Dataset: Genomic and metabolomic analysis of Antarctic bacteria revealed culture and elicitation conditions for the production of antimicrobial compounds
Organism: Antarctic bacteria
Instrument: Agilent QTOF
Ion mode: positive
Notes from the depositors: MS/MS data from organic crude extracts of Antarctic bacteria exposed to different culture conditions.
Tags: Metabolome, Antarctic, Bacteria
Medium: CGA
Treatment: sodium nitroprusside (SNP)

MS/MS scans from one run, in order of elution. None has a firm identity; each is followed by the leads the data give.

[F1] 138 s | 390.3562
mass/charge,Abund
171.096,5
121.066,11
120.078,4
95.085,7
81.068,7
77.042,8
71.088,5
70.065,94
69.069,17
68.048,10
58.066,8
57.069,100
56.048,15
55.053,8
Tentative composition C22H48NO4+.
Structure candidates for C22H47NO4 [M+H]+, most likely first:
- CCCCCCCCCCCCCCN(CCOCCO)CCOCCO 0.28
- something else 0.72
Fragment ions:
- m/z 55.053 C4H7+
- m/z 56.048 C3H6N+
- m/z 57.069 C4H9+
- m/z 58.066 C3H8N+
- m/z 68.048 C4H6N+
- m/z 69.069 C5H9+
- m/z 70.065 C4H8N+
- m/z 81.068 C6H9+
- m/z 95.085 C7H11+

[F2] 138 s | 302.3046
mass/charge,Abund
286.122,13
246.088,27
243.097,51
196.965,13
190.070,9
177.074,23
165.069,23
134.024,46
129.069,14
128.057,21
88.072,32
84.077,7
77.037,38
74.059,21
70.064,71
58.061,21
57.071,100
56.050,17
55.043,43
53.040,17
Likely formula C18H39NO2 ([M+H]+, ion C18H40NO2+).

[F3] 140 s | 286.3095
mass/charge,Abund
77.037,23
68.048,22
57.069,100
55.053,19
Tentative composition C18H40NO+. A better scan would help confirm this.
Fragment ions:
- m/z 55.053 C4H7+
- m/z 57.069 C4H9+
